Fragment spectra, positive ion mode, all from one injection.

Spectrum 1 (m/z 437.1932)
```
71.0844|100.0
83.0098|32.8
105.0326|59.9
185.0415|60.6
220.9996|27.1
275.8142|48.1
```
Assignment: Tentative composition C24H30NaO6+. A better scan would help confirm this. Retention time: 13.9 min.

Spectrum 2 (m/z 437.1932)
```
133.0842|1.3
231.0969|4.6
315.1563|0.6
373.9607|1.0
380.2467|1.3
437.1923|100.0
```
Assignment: Composition C24H30NaO6+; not identified further. A better scan would help confirm this. Retention time: 13.9 min.

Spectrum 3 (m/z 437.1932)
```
59.0493|5.6 = C3H7O+
133.0828|1.0
285.2290|1.9
295.1654|1.3 = C18H24NaO2+
402.3364|1.2
437.1928|100.0 = C24H30NaO6+ (precursor)
```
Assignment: Tentative composition C24H30NaO6+. Confidence 0.64. Retention time: 13.4 min.

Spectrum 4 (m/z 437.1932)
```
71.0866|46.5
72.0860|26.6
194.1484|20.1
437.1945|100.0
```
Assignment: Composition C24H30NaO6+; not identified further. A better scan would help confirm this. Retention time: 13.2 min.

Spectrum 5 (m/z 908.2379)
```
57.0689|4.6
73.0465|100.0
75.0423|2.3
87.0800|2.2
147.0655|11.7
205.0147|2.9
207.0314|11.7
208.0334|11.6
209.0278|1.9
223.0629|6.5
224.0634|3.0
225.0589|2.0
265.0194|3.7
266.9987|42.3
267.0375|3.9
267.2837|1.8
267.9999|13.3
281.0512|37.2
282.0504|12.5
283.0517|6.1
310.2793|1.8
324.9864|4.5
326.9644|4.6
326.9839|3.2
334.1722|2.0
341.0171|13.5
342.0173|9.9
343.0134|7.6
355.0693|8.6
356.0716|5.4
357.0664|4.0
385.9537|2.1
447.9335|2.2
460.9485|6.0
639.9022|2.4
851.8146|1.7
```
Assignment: Reads as siloxane background ion. Confidence 0.95. Retention time: 13.6 min.

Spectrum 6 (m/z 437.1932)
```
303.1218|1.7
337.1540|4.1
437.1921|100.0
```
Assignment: Tentative composition C24H30NaO6+. A better scan would help confirm this. Retention time: 13.7 min.

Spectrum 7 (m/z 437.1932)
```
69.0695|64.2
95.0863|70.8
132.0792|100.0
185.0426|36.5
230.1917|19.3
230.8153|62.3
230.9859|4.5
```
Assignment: Tentative composition C24H30NaO6+. A better scan would help confirm this. Retention time: 13.8 min.

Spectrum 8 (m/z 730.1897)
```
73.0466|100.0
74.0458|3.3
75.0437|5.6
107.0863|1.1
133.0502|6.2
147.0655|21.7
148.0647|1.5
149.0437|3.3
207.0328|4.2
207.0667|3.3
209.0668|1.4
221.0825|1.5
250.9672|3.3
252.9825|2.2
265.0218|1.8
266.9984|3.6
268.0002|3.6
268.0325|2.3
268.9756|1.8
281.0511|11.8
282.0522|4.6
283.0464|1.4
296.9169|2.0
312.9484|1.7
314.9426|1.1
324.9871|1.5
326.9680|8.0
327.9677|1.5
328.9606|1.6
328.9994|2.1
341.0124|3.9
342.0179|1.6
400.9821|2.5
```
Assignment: Reads as siloxane background ion. Confidence 0.95. Retention time: 13.3 min.

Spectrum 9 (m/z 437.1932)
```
57.0692|1.3 = C4H9+
177.1110|4.5
260.1623|1.2
352.1001|1.8
437.1932|100.0 = C24H30NaO6+ (precursor)
```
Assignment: Tentative composition C24H30NaO6+. A better scan would help confirm this. Confidence 0.88. Retention time: 13.4 min.

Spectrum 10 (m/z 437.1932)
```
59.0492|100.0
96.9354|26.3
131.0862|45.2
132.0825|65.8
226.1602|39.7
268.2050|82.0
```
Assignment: Tentative composition C24H30NaO6+. A better scan would help confirm this. Retention time: 13.7 min.

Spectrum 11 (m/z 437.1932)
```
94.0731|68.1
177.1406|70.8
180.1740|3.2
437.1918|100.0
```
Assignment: Tentative composition C24H30NaO6+. A better scan would help confirm this. Much of the strong signal is not assigned to this ion. Retention time: 13.9 min.

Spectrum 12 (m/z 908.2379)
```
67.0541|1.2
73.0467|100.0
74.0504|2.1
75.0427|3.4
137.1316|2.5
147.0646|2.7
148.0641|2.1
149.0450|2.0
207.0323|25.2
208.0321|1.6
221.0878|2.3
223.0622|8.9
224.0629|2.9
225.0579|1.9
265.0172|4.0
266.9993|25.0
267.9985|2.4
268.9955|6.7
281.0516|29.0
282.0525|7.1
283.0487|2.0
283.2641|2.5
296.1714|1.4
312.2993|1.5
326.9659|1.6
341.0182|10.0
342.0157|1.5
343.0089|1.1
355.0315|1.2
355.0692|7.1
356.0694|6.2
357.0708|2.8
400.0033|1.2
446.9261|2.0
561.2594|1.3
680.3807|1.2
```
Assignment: Reads as siloxane background ion. Confidence 0.95. Retention time: 13.7 min.

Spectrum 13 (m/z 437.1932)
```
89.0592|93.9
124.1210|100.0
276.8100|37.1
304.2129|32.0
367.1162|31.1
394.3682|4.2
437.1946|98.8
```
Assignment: Tentative composition C24H30NaO6+. A better scan would help confirm this. Retention time: 13.8 min.

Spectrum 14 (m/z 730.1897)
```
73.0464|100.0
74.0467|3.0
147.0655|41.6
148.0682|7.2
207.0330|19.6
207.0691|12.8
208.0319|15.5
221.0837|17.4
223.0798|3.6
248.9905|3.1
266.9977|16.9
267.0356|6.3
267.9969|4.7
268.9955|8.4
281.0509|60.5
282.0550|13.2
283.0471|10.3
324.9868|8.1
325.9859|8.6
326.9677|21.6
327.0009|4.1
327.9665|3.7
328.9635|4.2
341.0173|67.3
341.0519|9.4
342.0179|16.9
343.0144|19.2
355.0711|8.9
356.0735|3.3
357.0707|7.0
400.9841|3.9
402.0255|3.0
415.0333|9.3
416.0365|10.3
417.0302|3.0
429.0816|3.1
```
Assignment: Reads as siloxane background ion. Confidence 0.95. Retention time: 13.2 min.

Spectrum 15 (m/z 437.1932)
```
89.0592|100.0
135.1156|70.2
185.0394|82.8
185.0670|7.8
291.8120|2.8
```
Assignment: Tentative composition C24H30NaO6+. A better scan would help confirm this. Confidence 0.75. Retention time: 13.5 min.
Structure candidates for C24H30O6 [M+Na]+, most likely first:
- 11% Dimethyldibenzylidene sorbitol, Cc1ccc(C2OC3COC(c4ccc(C)c(C)c4)OC3C(C(O)CO)O2)cc1C
- 4% CCc1ccc(C2OC3COC(c4ccc(CC)cc4)OC3C(C(O)CO)O2)cc1
- 85% not listed

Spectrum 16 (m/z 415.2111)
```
57.0715|5.7
65.0391|14.7 = C5H5+
67.0535|5.2 = C5H7+
73.0469|17.4
79.0537|17.6 = C6H7+
81.0338|17.3 = C5H5O+
91.0532|15.4 = C7H7+
93.0715|4.7
94.0714|16.2
103.0550|2.4
104.0618|9.9
105.0689|17.9 = C8H9+
107.0828|6.0
119.0853|100.0 = C9H11+
120.0897|20.7
133.0648|5.3 = C9H9O+
390.9694|9.0
```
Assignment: Tentative composition C24H31O6+. Confidence 0.89. Retention time: 13.7 min.
Structure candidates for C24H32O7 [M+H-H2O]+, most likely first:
- 16% Schizandrin, COc1cc2c(c(OC)c1OC)-c1c(cc(OC)c(OC)c1OC)CC(C)(O)C(C)C2
- 84% not listed

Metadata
Acquired on: 6545 Q-TOF LC/MS
Study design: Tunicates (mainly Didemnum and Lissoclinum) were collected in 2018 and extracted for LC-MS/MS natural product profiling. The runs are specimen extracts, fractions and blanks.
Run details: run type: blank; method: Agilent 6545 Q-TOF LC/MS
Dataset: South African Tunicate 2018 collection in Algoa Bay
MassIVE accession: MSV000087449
